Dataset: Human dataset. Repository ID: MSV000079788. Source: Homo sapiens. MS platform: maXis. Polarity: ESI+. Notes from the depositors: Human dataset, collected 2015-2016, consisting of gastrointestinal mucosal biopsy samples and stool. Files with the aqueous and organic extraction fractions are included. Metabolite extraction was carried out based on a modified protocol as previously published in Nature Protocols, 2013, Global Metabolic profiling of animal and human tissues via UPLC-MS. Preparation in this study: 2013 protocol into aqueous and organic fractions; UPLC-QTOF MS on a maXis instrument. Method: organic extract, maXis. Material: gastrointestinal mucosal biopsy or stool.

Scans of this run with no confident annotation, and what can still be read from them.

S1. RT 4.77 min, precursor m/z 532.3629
> 30 % | 315.232 [C21H31O2+], 381.220, 425.305 [C28H41O3+], 472.344 [C29H46NO4+], 473.341, 529.351, 530.350, 532.368 [C31H50NO6+ precursor]
10–30 % | 161.132 [C12H17+], 177.056 [C10H9O3+], 258.041, 297.223 [C21H29O+], 447.257, 454.327
Annotation?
Best ion formula, uncertain: C31H50NO6+. This scan alone may not settle the call.

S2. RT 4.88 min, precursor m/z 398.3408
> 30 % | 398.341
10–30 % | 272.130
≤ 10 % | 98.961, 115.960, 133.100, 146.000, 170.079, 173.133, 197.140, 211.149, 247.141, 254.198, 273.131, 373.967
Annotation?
The ion is C27H44NO+. Another ion of the same compound would help confirm this.

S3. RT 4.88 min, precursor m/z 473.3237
> 30 % | 161.131 [C12H17+], 163.113 [C11H15O+], 173.132 [C13H17+], 189.163 [C14H21+], 201.165 [C15H21+], 273.222 [C19H29O+], 414.335, 473.324 [C29H45O5+ precursor]
10–30 % | 135.115 [C10H15+], 147.119, 163.146 [C12H19+], 175.149 [C13H19+], 187.149 [C14H19+], 415.338
Which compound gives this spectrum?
Best ion formula, uncertain: C29H45O5+.

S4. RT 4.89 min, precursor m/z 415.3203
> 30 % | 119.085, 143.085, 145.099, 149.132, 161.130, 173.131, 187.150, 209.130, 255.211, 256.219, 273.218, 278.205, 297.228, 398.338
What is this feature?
Best ion formula, uncertain: C27H43O3+. Much of the strong signal is not assigned to this ion.

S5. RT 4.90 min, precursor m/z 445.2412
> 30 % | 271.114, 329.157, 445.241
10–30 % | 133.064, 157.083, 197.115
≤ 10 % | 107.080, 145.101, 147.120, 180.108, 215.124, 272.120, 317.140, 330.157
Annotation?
Small ions: 107.080 C3H11N2O2+. No confident formula. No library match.

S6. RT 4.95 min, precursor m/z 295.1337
> 30 % | 107.049 [C7H7O+], 121.064 [C8H9O+]
10–30 % | 103.053 [C8H7+], 147.081 [C10H11O+], 149.059 [C9H9O2+], 173.059 [C11H9O2+]
≤ 10 % | 108.052, 122.068, 145.064 [C10H9O+], 171.080 [C12H11O+], 187.075 [C12H11O2+]
What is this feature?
C19H19O3+; most likely C19H18O3 as [M+H]+. No structure assigned.

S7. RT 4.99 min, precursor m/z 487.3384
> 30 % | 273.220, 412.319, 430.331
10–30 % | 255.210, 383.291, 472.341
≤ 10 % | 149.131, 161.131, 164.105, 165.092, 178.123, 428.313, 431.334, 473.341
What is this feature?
No confident formula. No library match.

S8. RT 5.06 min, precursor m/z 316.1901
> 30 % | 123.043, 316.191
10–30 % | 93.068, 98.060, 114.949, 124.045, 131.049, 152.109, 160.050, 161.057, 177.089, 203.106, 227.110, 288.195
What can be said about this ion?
Best ion formula, uncertain: C19H26NO3+.

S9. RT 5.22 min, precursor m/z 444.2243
> 30 % | 202.084, 315.167, 444.222 [C25H31N3NaO3+ precursor]
10–30 % | 130.066 [C9H8N+], 137.071 [C7H9N2O+], 147.117 [C11H15+], 148.073 [C7H11NNaO+], 161.133 [C12H17+], 175.150, 281.222, 316.172, 319.189, 327.169, 361.089
Identity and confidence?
C25H31N3NaO3+; most likely C25H31N3O3 as [M+Na]+. No structure assigned. Another ion of the same compound would help confirm this.

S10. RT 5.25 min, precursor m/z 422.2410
> 30 % | 130.064 [C9H8N+], 168.101 [C9H14NO2+], 180.099
10–30 % | 131.069, 293.182, 295.137
≤ 10 % | 106.028 [C6H4NO+], 133.065 [C9H9O+], 150.090 [C9H12NO+], 159.110, 165.053, 226.101, 313.196 [C24H25+], 367.325
What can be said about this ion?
C25H32N3O3+; most likely C25H31N3O3 as [M+H]+. No structure assigned.

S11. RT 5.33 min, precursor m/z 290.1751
> 30 % | 117.033 [C8H5O+], 145.028 [C9H5O2+], 177.055 [C10H9O3+]
10–30 % | 122.097 [C8H12N+], 137.059 [C8H9O2+], 140.106 [C8H14NO+], 149.059 [C9H9O2+], 258.143, 290.172 [C17H24NO3+ precursor]
≤ 10 % | 118.038, 135.044 [C8H7O2+], 163.148 [C12H19+], 171.075, 178.056
What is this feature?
Best ion formula, uncertain: C17H24NO3+.

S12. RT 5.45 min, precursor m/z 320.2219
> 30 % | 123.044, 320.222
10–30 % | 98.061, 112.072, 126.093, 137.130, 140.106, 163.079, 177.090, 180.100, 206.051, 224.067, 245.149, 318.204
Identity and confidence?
Best ion formula, uncertain: C19H30NO3+.

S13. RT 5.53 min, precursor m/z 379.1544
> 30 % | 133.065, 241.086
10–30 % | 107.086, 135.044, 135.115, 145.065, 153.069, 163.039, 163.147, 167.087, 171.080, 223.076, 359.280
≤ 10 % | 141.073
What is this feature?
Small ions: 107.086 C8H11+. No confident formula. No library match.

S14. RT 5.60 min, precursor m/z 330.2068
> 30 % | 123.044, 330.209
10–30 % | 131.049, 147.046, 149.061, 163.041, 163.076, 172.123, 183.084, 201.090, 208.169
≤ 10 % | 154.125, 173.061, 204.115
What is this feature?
Best ion formula, uncertain: C20H28NO3+.

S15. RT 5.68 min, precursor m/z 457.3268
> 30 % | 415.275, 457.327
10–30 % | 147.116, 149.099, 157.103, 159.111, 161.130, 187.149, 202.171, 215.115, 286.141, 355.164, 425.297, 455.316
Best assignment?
No confident formula. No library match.

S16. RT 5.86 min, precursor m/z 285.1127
> 30 % | 135.044 [C8H7O2+], 171.044 [C11H7O2+], 201.054 [C12H9O3+]
10–30 % | 115.053 [C9H7+], 143.049 [C10H7O+], 145.030 [C9H5O2+], 173.059 [C11H9O2+], 177.054 [C10H9O3+], 202.058, 249.048, 267.052
≤ 10 % | 137.061 [C8H9O2+], 152.101, 159.043 [C10H7O2+]
What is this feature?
Best ion formula, uncertain: C17H17O4+.

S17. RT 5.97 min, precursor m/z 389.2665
> 30 % | 145.101 [C11H13+], 147.116 [C11H15+], 161.132 [C12H17+], 199.147 [C15H19+], 213.163 [C16H21+], 309.256 [C23H33+], 325.251 [C23H33O+], 353.245 [C24H33O2+]
10–30 % | 159.117 [C12H15+], 211.147 [C16H19+], 307.240 [C23H31+], 326.254, 355.259, 371.256 [C24H35O3+]
Which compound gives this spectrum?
The ion is C24H37O4+. Class: Steroids and steroid derivatives. This scan alone may not settle the call.

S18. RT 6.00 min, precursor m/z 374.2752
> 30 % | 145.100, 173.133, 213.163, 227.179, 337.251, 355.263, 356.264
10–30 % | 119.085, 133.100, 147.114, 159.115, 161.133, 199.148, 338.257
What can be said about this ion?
Best ion formula, uncertain: C24H37O3+. The selected precursor is its M+1 isotope peak.

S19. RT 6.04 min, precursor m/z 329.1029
> 30 % | 268.075, 269.078, 296.068, 329.102 [C18H17O6+ precursor]
10–30 % | 124.994, 132.060, 133.063 [C9H9O+], 135.044 [C8H7O2+], 136.015, 168.063, 213.092 [C14H13O2+], 285.077 [C16H13O5+], 297.072, 314.078
Identity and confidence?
C18H17O6+; most likely C18H16O6 as [M+H]+. No structure assigned.
Structure candidates for C18H16O6 [M+H]+, most likely first: 0.07 COc1ccc2c(=O)c(O)c(-c3ccc(OC)c(OC)c3)oc2c1; 0.06 COc1cc(-c2coc3c(C)c(O)c(C)c(O)c3c2=O)ccc1O; 0.03 Cladrastin, COc1cc2c(=O)c(-c3ccc(OC)c(OC)c3)coc2cc1O; 0.84 not listed

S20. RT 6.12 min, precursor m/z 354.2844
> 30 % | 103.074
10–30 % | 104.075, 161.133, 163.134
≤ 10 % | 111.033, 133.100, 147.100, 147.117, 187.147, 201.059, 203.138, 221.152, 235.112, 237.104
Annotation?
Small ions: 147.117 C11H15+. No confident formula. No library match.

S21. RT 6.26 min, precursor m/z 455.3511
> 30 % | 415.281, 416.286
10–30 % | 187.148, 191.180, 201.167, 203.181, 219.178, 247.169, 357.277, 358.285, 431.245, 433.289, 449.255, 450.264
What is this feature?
The ion is C30H47O3+. This scan alone may not settle the call. Much of the strong signal is not assigned to this ion.

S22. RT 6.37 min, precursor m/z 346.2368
> 30 % | 123.043 [C7H7O2+], 346.236 [C21H32NO3+ precursor]
10–30 % | 103.056, 107.046, 123.114, 124.044, 131.051 [C9H7O+], 163.078, 231.103 [C14H15O3+], 285.256, 316.190 [C19H26NO3+]
≤ 10 % | 109.031, 109.102 [C8H13+], 187.120
Identity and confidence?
Best ion formula, uncertain: C21H32NO3+.

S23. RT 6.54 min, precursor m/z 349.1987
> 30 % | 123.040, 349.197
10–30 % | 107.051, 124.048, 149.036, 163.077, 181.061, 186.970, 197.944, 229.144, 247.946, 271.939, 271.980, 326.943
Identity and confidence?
Best ion formula, uncertain: C20H29O5+. Another ion of the same compound would help confirm this. Much of the strong signal is not assigned to this ion.

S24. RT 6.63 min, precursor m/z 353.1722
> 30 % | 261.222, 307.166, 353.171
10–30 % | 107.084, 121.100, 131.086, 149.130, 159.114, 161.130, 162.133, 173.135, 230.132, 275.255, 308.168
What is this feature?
The ion is C20H26NaO4+. Another ion of the same compound would help confirm this.

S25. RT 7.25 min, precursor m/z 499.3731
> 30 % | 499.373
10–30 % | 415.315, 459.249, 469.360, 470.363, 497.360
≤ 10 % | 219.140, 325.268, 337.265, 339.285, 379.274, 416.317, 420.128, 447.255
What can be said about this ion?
Neutral losses: CH2O to 469.360. No confident formula. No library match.

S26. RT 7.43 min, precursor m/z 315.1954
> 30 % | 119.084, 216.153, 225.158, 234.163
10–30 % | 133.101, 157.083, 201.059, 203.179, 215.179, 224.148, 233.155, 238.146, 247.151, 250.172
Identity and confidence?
Best ion formula, uncertain: C20H27O3+. Much of the strong signal is not assigned to this ion.

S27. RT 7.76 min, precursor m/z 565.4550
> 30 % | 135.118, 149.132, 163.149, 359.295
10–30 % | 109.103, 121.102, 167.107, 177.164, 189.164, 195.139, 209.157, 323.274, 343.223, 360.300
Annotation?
Small ions: 163.149 C12H19+, 149.132 C11H17+, 135.118 C10H15+, 121.102 C9H13+, 109.103 C8H13+. No confident formula. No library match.

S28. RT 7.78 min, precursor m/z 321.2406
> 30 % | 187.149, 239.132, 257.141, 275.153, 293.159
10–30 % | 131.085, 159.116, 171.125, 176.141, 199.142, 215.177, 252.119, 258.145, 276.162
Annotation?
No confident formula. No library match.

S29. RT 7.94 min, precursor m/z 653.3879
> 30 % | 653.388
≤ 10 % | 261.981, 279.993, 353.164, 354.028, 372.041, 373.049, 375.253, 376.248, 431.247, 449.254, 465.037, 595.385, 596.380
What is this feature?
No confident formula. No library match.
